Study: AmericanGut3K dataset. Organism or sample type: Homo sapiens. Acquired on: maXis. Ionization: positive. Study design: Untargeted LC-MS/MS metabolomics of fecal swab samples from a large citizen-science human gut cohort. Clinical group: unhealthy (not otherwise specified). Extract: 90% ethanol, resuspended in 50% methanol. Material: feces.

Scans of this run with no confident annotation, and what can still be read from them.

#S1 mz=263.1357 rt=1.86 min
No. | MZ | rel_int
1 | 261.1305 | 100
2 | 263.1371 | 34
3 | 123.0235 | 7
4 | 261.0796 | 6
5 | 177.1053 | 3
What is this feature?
Ion formula probably C12H20N2NaO3+. This ion alone may not settle the call.

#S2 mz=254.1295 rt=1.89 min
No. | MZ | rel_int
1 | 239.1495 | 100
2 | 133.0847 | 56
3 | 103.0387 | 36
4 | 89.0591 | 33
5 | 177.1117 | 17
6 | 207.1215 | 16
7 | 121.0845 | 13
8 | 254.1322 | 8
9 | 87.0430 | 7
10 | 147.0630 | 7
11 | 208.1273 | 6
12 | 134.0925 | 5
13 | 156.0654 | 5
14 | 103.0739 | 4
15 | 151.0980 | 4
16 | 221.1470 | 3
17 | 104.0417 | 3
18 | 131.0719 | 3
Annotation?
No annotation.

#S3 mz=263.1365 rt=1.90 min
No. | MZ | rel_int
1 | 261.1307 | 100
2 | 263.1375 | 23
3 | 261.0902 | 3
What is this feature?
Ion formula probably C12H20N2NaO3+. This ion alone may not settle the call.

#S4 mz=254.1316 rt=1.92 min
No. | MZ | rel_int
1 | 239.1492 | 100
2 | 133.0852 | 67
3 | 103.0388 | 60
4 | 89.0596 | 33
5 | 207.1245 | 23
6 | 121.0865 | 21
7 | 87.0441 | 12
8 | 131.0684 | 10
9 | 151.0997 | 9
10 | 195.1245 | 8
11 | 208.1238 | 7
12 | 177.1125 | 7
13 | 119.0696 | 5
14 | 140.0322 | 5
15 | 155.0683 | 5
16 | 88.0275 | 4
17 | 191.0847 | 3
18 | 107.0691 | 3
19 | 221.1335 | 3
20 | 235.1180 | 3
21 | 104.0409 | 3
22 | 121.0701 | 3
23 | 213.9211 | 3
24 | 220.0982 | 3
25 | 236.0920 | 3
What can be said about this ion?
Unassigned.

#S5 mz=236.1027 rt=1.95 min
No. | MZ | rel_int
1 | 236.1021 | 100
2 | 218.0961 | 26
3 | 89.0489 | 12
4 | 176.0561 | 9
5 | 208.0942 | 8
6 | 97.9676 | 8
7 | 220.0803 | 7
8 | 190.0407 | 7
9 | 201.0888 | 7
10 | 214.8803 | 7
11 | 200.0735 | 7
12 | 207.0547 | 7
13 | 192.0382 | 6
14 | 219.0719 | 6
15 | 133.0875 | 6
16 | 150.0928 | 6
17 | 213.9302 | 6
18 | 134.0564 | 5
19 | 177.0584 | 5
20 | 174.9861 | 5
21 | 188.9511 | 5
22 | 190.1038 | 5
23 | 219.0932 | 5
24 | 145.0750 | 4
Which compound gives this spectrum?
Ion formula probably C11H14N3O3+. A better scan would help confirm this.

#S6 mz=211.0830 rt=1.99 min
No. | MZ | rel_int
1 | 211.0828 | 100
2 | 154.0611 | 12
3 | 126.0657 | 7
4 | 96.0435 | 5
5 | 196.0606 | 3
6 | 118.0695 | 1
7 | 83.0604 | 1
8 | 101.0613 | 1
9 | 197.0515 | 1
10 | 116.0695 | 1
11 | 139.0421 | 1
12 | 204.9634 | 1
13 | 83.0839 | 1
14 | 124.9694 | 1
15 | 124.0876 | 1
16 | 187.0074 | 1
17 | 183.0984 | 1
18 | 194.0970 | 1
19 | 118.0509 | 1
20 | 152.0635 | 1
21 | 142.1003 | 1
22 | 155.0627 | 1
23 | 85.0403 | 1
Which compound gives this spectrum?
[M+H]+ of C8H10N4O3; a weak lead is 1,3,7-trimethyluric acid, Cn1c(=O)c2c(nc(O)n2C)n(C)c1=O or something close to it. Likely class: Imidazopyrimidines. A better scan would help confirm this.
Possible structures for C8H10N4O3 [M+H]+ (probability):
  0.28 1,3,7-trimethyluric acid, Cn1c(=O)c2c(nc(O)n2C)n(C)c1=O
  0.08 1,7,9-trimethyl-3H-purine-2,6,8-trione, Cn1c(=O)[nH]c2c(c1=O)n(C)c(=O)n2C
  0.05 1,3,9-trimethyluric acid, Cn1c(=O)c2[nH]c(=O)n(C)c2n(C)c1=O
  0.04 8-methoxy-3,7-dimethylpurine-2,6-dione, COc1nc2c(c(O)nc(=O)n2C)n1C (in silico)
  0.04 2-methoxy-1,7-dimethyl-9H-purine-6,8-dione, COc1nc2nc(O)n(C)c2c(=O)n1C (in silico)
  0.51 something else
Peak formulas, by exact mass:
  83.0604: C4H7N2+
  85.0403: C3H5N2O+
  96.0435: C5H6NO+
  124.0876: C6H10N3+
  126.0657: C5H8N3O+
  154.0611: C6H8N3O2+
  211.0828: C8H11N4O3+ precursor

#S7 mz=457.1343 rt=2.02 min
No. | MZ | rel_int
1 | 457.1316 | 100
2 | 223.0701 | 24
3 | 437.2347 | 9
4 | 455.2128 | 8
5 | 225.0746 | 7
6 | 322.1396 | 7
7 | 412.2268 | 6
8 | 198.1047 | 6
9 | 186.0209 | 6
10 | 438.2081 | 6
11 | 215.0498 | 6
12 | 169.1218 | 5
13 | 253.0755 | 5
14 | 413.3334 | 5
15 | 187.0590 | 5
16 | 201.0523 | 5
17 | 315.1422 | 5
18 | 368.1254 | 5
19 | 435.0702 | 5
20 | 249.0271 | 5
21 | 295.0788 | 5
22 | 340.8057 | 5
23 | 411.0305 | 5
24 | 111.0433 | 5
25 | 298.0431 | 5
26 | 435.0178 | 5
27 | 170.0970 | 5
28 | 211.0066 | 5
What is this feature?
Fragments with one fitting formula: 170.0970 C12H12N+.

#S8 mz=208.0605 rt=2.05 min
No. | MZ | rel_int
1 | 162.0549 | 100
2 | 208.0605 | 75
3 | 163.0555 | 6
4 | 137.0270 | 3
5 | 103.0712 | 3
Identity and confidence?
Likely formula C10H9NO4 ([M+H]+, ion C10H10NO4+). A better scan would help confirm this.
Possible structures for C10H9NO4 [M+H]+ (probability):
  0.07 2-(6-hydroxy-2-oxo-1,3-dihydroindol-3-yl)acetic acid, O=C(O)CC1C(=O)Nc2cc(O)ccc21
  0.06 2-(7-hydroxy-2-oxo-1,3-dihydroindol-3-yl)acetic acid, O=C(O)CC1C(=O)Nc2c(O)cccc21
  0.04 2-(5-hydroxy-2-oxo-1,3-dihydroindol-3-yl)acetic acid, O=C(O)CC1C(=O)Nc2ccc(O)cc21 (in silico)
  0.83 something else
Peak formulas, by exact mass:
  162.0549: C9H8NO2+
  208.0605: C10H10NO4+ precursor
